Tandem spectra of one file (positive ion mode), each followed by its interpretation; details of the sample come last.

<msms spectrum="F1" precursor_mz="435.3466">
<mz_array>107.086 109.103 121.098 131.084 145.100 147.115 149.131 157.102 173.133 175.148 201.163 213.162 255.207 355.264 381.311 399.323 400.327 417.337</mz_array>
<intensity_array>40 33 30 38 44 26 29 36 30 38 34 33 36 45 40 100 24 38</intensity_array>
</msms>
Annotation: Losses from the precursor: 2 H2O to 399.323. Fragments: 399.323 C27H43O2+, 201.163 C15H21+, 175.148 C13H19+, 145.100 C11H13+, 131.084 C10H11+, 107.086 C8H11+. The ion is C27H47O4+. Retention 470 s.

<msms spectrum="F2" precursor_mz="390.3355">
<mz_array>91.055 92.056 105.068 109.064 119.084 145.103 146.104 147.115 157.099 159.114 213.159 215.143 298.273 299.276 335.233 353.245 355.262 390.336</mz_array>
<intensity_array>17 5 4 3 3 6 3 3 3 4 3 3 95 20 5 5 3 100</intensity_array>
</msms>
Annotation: Likely formula C25H44NO2 ([M]+, ion C25H44NO2+). A better scan would help confirm this. Retention 481 s.
Chance of each structure for C25H44NO2 [M]+: C[N+](C)(CCCCCCCCCCCCCCCC(=O)O)Cc1ccccc1 (in silico): 0.16; benzyl-bis(2-hydroxyethyl)-tetradec-13-enylazanium, C=CCCCCCCCCCCCC[N+](CCO)(CCO)Cc1ccccc1: 0.07; none of these: 0.77

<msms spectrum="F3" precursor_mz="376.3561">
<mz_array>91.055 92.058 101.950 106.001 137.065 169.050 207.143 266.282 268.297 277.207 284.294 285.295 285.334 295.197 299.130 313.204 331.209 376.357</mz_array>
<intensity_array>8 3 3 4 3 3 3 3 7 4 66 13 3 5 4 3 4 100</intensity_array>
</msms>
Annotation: The ion is C25H46NO+. A better scan would help confirm this. Retention 485 s.

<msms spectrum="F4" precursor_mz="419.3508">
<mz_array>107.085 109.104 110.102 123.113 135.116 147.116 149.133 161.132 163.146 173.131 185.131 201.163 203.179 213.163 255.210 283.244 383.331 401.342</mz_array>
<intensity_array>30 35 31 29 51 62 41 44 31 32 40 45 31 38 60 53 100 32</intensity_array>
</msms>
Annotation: The ion is C27H47O3+. Retention 489 s.

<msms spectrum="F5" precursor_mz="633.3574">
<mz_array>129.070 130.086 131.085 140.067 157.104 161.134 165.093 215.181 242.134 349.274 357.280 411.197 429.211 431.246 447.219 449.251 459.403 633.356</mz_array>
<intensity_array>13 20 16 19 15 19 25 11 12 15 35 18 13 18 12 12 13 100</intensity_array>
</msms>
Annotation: Low-mass fragments fit 131.085 C10H11+. No confident formula. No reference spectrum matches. Retention 496 s.

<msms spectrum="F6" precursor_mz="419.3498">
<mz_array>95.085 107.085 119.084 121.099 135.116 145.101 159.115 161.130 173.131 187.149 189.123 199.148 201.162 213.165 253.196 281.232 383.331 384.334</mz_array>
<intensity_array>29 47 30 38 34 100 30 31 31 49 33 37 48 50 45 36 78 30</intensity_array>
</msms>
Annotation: Low-mass fragments fit 173.131 C13H17+, 145.101 C11H13+, 135.116 C10H15+, 107.085 C8H11+, 95.085 C7H11+. No confident formula. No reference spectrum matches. Retention 581 s.

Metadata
Listed for the study as a whole: Homo sapiens, Rattus norvegicus
Acquired on: maXis
Preparation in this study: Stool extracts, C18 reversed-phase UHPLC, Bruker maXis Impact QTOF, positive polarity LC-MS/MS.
Material: stool
Method: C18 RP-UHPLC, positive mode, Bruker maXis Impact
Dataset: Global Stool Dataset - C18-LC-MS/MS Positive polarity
